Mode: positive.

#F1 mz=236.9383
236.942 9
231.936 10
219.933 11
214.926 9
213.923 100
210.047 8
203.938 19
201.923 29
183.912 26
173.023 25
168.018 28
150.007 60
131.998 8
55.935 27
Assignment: Likely inorganic or metal-containing ion. This scan alone may not settle the call. It comes off at 1.4 min.

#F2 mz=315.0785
315.079 100 C10H16N2NaO8+ (precursor)
282.115 4
269.103 3
249.011 4
240.102 15
239.120 3
231.021 16 C5H8N2NaO7+ loss of C5H8O
227.997 4 C5H5N2NaO7+•
212.109 4
209.988 3
182.045 9 C8H8NO4+
137.060 4 C8H9O2+
105.034 32 C7H5O+
85.029 10 C4H5O2+
Assignment: Likely EDTA, O=C(O)CN(CCN(CC(=O)O)CC(=O)O)CC(=O)O (C10H16N2O8, [M+Na]+). Class: Carboxylic acids and derivatives. This scan alone may not settle the call. It comes off at 1.4 min.
Candidates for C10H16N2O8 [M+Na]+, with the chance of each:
  EDTA, O=C(O)CN(CCN(CC(=O)O)CC(=O)O)CC(=O)O 0.75
  O=CC(O)N(CCN(CC(=O)O)CC(=O)O)CC(=O)O 0.04
  something else 0.21

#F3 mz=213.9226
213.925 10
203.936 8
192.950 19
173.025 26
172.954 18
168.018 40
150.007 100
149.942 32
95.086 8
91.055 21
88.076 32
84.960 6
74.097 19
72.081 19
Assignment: Likely inorganic or metal-containing ion. This scan alone may not settle the call. It comes off at 1.4 min.

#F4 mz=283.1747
212.120 19
177.114 6
149.134 7
148.076 38
133.087 30
121.102 6 C9H13+
109.102 6 C8H13+
97.102 8 C7H13+
95.086 8 C7H11+
89.060 100 C4H9O2+
81.070 6 C6H9+
71.086 8 C5H11+
69.070 12 C5H9+
57.070 9 C4H9+
Assignment: Tentatively Hexaethylene glycol, OCCOCCOCCOCCOCCOCCO (C12H26O7, [M+H]+). This scan alone may not settle the call. It comes off at 1.5 min.
Candidates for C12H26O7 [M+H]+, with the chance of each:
  Hexaethylene glycol, OCCOCCOCCOCCOCCOCCO 0.54
  something else 0.46

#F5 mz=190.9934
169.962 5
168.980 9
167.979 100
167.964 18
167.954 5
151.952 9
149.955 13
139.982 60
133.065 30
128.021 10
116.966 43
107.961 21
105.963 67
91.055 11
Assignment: Likely inorganic or metal-containing ion. It comes off at 1.5 min.

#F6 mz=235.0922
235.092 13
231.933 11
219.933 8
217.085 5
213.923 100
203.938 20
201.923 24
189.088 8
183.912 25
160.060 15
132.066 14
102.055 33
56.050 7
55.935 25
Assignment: Ion formula C8H15N2O6+; adduct and structure open. Much of the strong signal is not assigned to this ion. It comes off at 1.5 min.

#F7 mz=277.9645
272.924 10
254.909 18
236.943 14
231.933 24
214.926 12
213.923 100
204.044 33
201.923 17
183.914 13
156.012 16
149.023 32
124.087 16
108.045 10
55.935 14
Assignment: Likely inorganic or metal-containing ion. It comes off at 1.5 min.

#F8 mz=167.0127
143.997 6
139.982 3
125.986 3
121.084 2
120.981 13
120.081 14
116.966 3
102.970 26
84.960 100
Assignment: Likely inorganic or metal-containing ion. It comes off at 1.5 min.

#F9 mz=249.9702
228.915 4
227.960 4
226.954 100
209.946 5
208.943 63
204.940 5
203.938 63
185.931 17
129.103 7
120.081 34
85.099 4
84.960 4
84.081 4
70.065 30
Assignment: Likely inorganic or metal-containing ion. It comes off at 1.6 min.

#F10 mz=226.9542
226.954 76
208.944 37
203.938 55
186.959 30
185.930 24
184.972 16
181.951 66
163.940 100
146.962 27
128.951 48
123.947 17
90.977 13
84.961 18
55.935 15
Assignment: Likely inorganic or metal-containing ion. It comes off at 1.6 min.

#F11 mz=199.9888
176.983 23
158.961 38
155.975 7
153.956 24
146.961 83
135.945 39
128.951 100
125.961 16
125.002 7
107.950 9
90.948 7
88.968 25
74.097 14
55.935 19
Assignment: Likely inorganic or metal-containing ion. It comes off at 1.6 min.

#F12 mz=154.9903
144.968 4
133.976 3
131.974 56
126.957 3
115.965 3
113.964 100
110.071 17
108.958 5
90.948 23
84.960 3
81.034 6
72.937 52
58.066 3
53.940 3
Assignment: Likely inorganic or metal-containing ion. It comes off at 1.6 min.

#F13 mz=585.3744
585.372 25 C30H53N2O9+ (precursor)
385.274 2
284.188 2
203.113 3
202.107 32 C9H16NO4+
184.171 3
166.160 2
145.051 3
128.109 6
123.117 11 C9H15+
103.095 6
102.091 100 C5H12NO+
84.081 11 C5H10N+
Assignment: Best ion formula, uncertain: C30H53N2O9+. It comes off at 1.7 min.
Candidates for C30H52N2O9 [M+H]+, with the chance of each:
  CC1(C)CC(OC(=O)CCC(=O)OC2CC(C)(C)N(CCOC(=O)CCC(=O)O)C(C)(C)C2)CC(C)(C)N1CCO (in silico) 0.10
  something else 0.90

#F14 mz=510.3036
510.303 26 C23H40N7O6+ (precursor)
421.254 8 C20H33N6O4+ loss of C3H7NO2
308.170 7 C14H22N5O3+
290.160 14
252.153 10
251.150 62
224.158 8
223.155 55
206.129 5 C11H16N3O+
178.134 21 C10H16N3+
138.066 10 C6H8N3O+
111.075 6
110.071 100 C5H8N3+
86.096 18 C5H12N+
Assignment: [M+H]+ of C23H39N7O6; a weak lead is CC(C)CC(NC(=O)CNC(=O)C(CC(C)C)NC(=O)C(N)Cc1cnc[nH]1)C(=O)NC(C)C(=O)O or something close to it. Class: Polypeptides. It comes off at 1.7 min.
Candidates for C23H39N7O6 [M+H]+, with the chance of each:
  CC(C)CC(NC(=O)CNC(=O)C(CC(C)C)NC(=O)C(N)Cc1cnc[nH]1)C(=O)NC(C)C(=O)O 0.32
  CCC(C)C(NC(=O)C(N)Cc1cnc[nH]1)C(=O)NCC(=O)NC(CC(C)C)C(=O)NC(C)C(=O)O (in silico) 0.03
  something else 0.65

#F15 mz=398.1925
184.073 82 C5H15NO4P+
148.028 6
147.067 12 C9H9NO+•
131.901 6
129.056 27 C9H7N+•
112.115 5
111.045 29 C6H7O2+
104.107 100 C5H14NO+
101.061 9 C5H9O2+
86.097 25 C5H12N+
85.102 12 C6H13+
71.086 29 C5H11+
70.939 5
57.071 9 C4H9+
Assignment: A weak lead: LPC 8:1;O, C16H32NO8P, [M+H]+. This scan alone may not settle the call. It comes off at 1.7 min.

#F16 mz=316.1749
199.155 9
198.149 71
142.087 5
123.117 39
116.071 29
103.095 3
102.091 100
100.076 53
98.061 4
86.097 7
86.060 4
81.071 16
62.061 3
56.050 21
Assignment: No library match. Ranked ion formulas (unconfirmed): C15H26NO6+ (88% of fragment height). If C15H26NO6+: fragment formulas: 198.149 C11H20NO2+, 142.087 C7H12NO2+, 123.117 C9H15+, 116.071 C5H10NO2+, 102.091 C5H12NO+, 100.076 C5H10NO+, 86.097 C5H12N+, 81.071 C6H9+, 56.050 C3H6N+. It comes off at 1.7 min.

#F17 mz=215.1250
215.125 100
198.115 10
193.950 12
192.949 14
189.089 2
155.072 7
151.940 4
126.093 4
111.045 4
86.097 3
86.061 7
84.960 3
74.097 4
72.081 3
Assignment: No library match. No formula scored well. It comes off at 1.7 min.

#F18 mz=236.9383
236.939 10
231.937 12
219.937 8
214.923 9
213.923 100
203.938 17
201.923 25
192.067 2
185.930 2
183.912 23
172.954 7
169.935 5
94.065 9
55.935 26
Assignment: Likely inorganic or metal-containing ion. It comes off at 1.7 min.

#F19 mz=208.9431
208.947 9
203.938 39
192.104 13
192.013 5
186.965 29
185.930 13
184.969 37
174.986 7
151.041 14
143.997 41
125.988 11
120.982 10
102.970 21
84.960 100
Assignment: Likely inorganic or metal-containing ion. It comes off at 1.8 min.

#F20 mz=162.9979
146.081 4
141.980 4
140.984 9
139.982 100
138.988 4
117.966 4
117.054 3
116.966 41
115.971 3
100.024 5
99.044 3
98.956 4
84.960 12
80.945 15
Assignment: Likely inorganic or metal-containing ion. It comes off at 1.8 min.

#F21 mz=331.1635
331.164 13 C18H23N2O4+ (precursor)
314.143 5
299.138 14 C17H19N2O3+ loss of CH4O
296.128 10 C18H18NO3+ loss of H2O + NH3
283.119 4
282.111 18 C17H16NO3+ loss of CH7NO
281.129 6 C17H17N2O2+ loss of CH6O2
255.120 20
254.117 100 C16H16NO2+ loss of C2H7NO2
240.125 6
240.103 5 C15H14NO2+ loss of C3H9NO2
239.117 26 C15H15N2O+ loss of C3H8O3
236.110 4
224.107 11 C15H14NO+
Assignment: C18H23N2O4+; most likely C18H22N2O4 as [M+H]+. No structure assigned. It comes off at 1.8 min.

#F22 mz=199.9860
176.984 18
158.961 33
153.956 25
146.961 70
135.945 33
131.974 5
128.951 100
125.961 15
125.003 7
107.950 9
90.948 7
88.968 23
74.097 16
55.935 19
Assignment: Likely inorganic or metal-containing ion. It comes off at 1.8 min.

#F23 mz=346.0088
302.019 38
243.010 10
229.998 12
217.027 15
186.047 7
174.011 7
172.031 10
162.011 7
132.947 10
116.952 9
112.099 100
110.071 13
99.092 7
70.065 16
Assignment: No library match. No formula scored well. Precursor loses CO2 to 302.019. Low-mass fragments fit 99.092 C5H11N2+, 70.065 C4H8N+. It comes off at 1.8 min.

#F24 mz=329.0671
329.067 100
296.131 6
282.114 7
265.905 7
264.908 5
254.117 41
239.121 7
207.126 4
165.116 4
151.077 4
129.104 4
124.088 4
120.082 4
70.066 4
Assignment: Ion formula C13H14N4NaO3S+; adduct and structure open. Another ion of the same compound would help confirm this. It comes off at 1.8 min.

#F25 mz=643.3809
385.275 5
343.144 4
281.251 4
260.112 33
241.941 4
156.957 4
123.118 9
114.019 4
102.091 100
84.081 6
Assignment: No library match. No formula scored well. Low-mass fragments fit 123.118 C9H15+, 84.081 C5H10N+. It comes off at 1.8 min.

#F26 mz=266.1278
266.128 100 C16H16N3O+ (precursor)
221.906 3
220.909 5
209.080 2
196.097 3
195.092 31 C13H11N2+ loss of C3H5NO
173.997 1
120.081 2 C8H10N+
95.086 2 C7H11+
91.927 2
91.055 2 C7H7+
84.960 2
72.082 6 C4H10N+
70.066 2 C4H8N+
Assignment: C16H16N3O+; most likely C16H15N3O as [M+H]+. No structure assigned. This scan alone may not settle the call. It comes off at 1.8 min.

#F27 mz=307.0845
307.085 100 C13H15N4O3S+ (precursor)
241.108 14 C13H13N4O+ loss of H2O2S
205.047 3
204.044 38 C6H10N3O3S+
184.006 22 C7H6NO3S+
148.050 9 C7H6N3O+
138.055 4 C7H8NO2+
136.039 10 C7H6NO2+
124.087 32 C6H10N3+
123.079 11 C6H9N3+•
122.071 3 C6H8N3+
120.044 7 C7H6NO+
93.033 5 C6H5O+
65.039 3 C5H5+
Assignment: Likely Cc1cc(C)nc(NS(=O)(=O)c2ccc(NC=O)cc2)n1 (C13H14N4O3S, [M+H]+). Class: Benzene and substituted derivatives. It comes off at 1.9 min.
Candidates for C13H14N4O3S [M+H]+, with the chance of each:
  Cc1cc(C)nc(NS(=O)(=O)c2ccc(NC=O)cc2)n1 0.73
  something else 0.27

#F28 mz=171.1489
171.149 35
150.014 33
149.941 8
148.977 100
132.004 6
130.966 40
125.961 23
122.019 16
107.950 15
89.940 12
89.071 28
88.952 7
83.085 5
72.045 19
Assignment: Best ion formula, uncertain: C9H19N2O+. This scan alone may not settle the call. Much of the strong signal is not assigned to this ion. It comes off at 1.9 min.

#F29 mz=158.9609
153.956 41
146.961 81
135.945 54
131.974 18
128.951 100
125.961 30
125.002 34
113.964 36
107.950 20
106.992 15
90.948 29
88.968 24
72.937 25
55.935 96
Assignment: Likely inorganic or metal-containing ion. It comes off at 1.9 min.

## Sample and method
Organism: Homo sapiens
MS platform: Q Exactive
Preparation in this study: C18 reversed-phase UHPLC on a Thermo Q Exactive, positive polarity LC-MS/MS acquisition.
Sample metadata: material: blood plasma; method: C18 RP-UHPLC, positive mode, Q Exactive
Title: ONR HumanStudy
